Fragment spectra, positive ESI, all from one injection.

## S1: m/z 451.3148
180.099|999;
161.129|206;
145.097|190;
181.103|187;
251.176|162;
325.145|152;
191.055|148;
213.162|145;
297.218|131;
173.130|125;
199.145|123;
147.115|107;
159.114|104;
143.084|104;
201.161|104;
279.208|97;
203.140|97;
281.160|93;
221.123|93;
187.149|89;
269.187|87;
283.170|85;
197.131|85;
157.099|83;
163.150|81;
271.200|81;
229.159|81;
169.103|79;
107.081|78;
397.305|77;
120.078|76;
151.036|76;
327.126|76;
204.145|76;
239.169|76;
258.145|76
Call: Small ions: 163.150 C12H19+. Tentative formulas, best first: C25H43N2O5+ (90% of fragment height). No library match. RT = 6.6 min

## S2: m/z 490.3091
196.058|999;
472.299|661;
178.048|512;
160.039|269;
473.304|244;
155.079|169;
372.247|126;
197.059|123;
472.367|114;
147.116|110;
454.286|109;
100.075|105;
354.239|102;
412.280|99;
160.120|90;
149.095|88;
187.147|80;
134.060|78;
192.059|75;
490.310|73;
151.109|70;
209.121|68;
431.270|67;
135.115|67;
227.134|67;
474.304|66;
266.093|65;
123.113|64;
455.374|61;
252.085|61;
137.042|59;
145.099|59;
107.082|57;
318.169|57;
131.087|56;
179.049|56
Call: Precursor loses H2O to 472.299, 2 H2O to 454.286. Formula: undetermined. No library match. RT = 7.8 min

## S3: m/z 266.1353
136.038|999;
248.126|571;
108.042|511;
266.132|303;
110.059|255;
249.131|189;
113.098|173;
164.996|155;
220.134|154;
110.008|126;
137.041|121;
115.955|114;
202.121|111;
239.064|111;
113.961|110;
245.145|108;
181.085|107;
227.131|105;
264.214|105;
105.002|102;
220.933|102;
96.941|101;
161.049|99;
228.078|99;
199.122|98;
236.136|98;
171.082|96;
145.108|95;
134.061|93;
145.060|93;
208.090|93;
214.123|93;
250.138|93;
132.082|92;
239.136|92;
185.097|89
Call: Precursor loses H2O to 248.126, CH2O2 + H2O to 202.121. Tentative formulas, best first: C14H20NO4+ (47% of fragment height). If right, neutral C14H19NO4, [M+H]+. If C14H20NO4+: fragments: 248.126 C14H18NO3+, 220.134 C13H18NO2+, 185.097 C13H13O+, 181.085 C10H13O3+, 171.082 C12H11O+, 136.038 C7H6NO2+, 134.061 C8H8NO+, 132.082 C9H10N+, 110.059 C6H8NO+. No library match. RT = 6.8 min

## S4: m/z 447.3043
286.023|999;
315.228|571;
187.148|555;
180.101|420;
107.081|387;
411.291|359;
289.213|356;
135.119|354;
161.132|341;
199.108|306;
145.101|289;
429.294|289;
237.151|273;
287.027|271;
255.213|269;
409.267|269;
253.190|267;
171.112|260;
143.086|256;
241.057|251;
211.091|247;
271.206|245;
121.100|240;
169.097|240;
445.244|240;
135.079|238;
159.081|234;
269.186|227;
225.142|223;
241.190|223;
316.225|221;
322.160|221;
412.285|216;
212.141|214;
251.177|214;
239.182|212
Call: Precursor loses H2O to 429.294. Small ions: 135.119 C10H15+. Formula: undetermined. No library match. RT = 6.7 min

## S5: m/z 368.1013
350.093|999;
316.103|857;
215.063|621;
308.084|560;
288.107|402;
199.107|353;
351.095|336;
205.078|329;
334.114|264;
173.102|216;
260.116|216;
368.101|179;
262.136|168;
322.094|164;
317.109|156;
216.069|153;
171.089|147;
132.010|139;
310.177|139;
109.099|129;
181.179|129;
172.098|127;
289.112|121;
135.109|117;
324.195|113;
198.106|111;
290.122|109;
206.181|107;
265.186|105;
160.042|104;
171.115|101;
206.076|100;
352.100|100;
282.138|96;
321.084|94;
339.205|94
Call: Precursor loses H2O to 350.093, H2S to 334.114, CH2O2 to 322.094. Formula: undetermined. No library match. RT = 7.2 min

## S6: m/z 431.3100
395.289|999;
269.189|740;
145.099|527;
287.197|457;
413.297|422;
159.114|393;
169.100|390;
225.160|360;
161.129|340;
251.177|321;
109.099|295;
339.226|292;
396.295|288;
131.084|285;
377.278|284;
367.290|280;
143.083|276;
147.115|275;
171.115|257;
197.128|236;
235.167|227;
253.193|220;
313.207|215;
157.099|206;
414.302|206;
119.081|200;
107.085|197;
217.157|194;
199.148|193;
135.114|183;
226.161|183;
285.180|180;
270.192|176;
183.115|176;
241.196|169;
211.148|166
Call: Ion formula C27H43O4+; adduct and structure open. A better scan would help confirm this. Much of the strong signal is not assigned to this ion. RT = 8.0 min

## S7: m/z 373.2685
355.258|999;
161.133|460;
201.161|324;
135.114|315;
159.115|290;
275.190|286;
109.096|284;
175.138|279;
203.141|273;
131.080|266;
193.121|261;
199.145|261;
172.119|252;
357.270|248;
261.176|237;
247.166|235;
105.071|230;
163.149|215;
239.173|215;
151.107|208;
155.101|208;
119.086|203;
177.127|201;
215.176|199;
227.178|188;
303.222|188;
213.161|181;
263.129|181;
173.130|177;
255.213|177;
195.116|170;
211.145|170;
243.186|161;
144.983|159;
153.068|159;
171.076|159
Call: Precursor loses H2O to 355.258. Tentative formulas, best first: C19H37N2O5+ (90% of fragment height). If right, neutral C19H36N2O5, [M+H]+. If C19H37N2O5+: peaks explained: 355.258 C19H35N2O4+, 247.166 C11H23N2O4+, 243.186 C16H23N2+, 239.173 C13H23N2O2+, 227.178 C17H23+, 215.176 C11H23N2O2+, 211.145 C11H19N2O2+, 199.145 C10H19N2O2+, 195.116 C15H15+, 193.121 C12H17O2+, 177.127 C12H17O+, 173.130 C8H17N2O2+, 171.076 C7H11N2O3+, 163.149 C12H19+, 161.133 C12H17+, 159.115 C7H15N2O2+, 153.068 C12H9+, 151.107 C5H15N2O3+, 135.114 C5H15N2O2+, 131.080 C5H11N2O2+, 119.086 C9H11+, 105.071 C8H9+. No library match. RT = 7.4 min

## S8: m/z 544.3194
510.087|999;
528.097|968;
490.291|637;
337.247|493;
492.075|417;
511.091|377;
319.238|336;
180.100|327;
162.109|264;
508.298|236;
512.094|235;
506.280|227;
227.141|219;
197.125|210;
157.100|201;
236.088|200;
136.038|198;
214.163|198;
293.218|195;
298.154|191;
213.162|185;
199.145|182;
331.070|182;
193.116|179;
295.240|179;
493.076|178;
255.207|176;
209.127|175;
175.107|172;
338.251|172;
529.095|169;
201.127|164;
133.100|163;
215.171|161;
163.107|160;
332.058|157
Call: Precursor loses 2 H2O to 508.298, 3 H2O to 490.291. Formula: undetermined. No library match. RT = 7.6 min

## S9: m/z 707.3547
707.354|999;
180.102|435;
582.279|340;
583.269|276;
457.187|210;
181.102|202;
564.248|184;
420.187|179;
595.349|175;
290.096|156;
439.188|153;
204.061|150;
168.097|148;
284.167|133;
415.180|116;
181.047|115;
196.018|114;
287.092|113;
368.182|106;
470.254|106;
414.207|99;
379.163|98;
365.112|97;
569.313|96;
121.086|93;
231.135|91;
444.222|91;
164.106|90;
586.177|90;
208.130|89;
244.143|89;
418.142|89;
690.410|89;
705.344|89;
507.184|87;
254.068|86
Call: Formula: undetermined. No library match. RT = 6.7 min

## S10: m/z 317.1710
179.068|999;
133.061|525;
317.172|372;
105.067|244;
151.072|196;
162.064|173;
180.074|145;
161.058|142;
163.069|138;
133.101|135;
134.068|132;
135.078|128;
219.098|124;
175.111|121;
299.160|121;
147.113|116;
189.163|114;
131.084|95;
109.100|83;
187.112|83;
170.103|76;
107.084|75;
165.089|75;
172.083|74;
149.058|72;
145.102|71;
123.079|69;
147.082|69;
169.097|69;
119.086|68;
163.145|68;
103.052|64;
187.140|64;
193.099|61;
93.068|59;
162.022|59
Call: Best ion formula, uncertain: C19H25O4+. A better scan would help confirm this. Much of the strong signal is not assigned to this ion. RT = 7.7 min

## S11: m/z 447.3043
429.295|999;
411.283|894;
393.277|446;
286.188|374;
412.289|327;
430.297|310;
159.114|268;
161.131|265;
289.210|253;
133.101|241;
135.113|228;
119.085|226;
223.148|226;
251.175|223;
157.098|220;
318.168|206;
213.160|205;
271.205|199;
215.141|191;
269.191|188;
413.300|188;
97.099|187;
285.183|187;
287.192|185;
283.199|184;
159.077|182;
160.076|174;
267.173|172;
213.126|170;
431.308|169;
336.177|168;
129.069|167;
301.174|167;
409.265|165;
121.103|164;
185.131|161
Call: Precursor loses H2O to 429.295, 2 H2O to 411.283. Tentative formulas, best first: C22H43N2O7+ (95% of fragment height). If right, neutral C22H42N2O7, [M+H]+. If C22H43N2O7+: fragment formulas: 429.295 C22H41N2O6+, 411.283 C22H39N2O5+, 393.277 C22H37N2O4+, 301.174 C14H25N2O5+, 289.210 C14H29N2O4+, 283.199 C15H27N2O3+, 269.191 C19H25O+, 223.148 C17H19+, 213.160 C11H21N2O2+, 213.126 C15H17O+, 185.131 C14H17+, 161.131 C12H17+, 160.076 C10H10NO+, 159.114 C7H15N2O2+, 159.077 C6H11N2O3+, 157.098 C7H13N2O2+, 135.113 C5H15N2O2+, 133.101 C10H13+, 129.069 C10H9+, 121.103 C9H13+, 119.085 C9H11+. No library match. RT = 7.7 min

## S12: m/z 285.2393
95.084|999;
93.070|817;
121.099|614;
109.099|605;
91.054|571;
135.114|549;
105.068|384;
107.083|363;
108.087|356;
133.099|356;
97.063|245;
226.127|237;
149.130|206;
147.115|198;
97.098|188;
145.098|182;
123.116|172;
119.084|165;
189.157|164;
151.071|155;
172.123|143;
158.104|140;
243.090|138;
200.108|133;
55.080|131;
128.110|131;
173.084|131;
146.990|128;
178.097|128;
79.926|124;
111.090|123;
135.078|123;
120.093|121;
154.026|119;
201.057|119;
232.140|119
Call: Best ion formula, uncertain: C17H33O3+. A better scan would help confirm this. Much of the strong signal is not assigned to this ion. RT = 8.1 min

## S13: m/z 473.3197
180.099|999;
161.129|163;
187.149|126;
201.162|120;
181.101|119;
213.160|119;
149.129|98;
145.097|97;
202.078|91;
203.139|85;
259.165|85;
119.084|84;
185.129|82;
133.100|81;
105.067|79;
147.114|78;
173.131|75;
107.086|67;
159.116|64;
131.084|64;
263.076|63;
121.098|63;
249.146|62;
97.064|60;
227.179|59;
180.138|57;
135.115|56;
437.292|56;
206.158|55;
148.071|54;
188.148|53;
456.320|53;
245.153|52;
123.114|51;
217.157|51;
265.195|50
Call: Small ions: 107.086 C8H11+. Tentative formulas, best first: C24H45N2O7+ (100% of fragment height). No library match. RT = 6.5 min

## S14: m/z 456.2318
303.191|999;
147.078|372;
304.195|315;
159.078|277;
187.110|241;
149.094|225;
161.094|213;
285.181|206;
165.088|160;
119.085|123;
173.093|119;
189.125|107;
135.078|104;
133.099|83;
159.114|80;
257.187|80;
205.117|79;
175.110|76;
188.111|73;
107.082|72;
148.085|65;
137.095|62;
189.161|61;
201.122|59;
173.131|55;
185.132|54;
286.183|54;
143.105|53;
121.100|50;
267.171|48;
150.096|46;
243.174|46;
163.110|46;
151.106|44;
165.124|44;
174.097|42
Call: Tentative formulas, best first: C25H34N3O3S+ (97% of fragment height). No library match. RT = 7.1 min

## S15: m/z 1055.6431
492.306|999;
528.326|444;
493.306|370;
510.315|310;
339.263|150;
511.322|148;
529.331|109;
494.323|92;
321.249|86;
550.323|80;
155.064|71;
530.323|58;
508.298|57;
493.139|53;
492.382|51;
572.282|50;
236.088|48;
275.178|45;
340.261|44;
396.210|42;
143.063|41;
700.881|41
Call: Best ion formula, uncertain: C62H91N2O12+. Another ion of the same compound would help confirm this. Confidence 0.58. RT = 8.8 min.
Peak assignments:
  m/z 339.263 C19H35N2O3+
  m/z 492.382 C33H50NO2+
  m/z 494.323 C31H44NO4+
  m/z 508.298 C38H38N+
  m/z 510.315 C38H40N+

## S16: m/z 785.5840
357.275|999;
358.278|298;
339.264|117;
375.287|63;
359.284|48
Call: Ion formula C48H81O8+; adduct and structure open. A better scan would help confirm this. Confidence 0.92. RT = 8.3 min.
Peak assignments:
  m/z 357.275 C24H37O2+
  m/z 375.287 C24H39O3+
Possible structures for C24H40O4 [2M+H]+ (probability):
  0.30 Deoxycholic acid, CC(CCC(=O)O)C1CCC2C3CCC4CC(O)CCC4(C)C3CC(O)C12C
  0.11 ChenoDeoxyCholic acid, CC(CCC(=O)O)C1CCC2C3C(O)CC4CC(O)CCC4(C)C3CCC12C
  0.04 Hyodeoxycholic acid, CC(CCC(=O)O)C1CCC2C3CC(O)C4CC(O)CCC4(C)C3CCC12C
  0.03 CC(CCC(=O)O)C1CCC2C3CCC4CC(O)CCC4(C)C3C(O)CC12C
  0.03 1beta,3alpha-Dihydroxy-5beta-cholan-24-oic Acid, CC(CCC(=O)O)C1CCC2C3CCC4CC(O)CC(O)C4(C)C3CCC12C
  0.49 other

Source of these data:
Organism or sample type: Homo sapiens
Instrument: maXis
Study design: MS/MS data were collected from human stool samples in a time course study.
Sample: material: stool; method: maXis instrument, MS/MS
Title: Human Stool Study from Human Stool
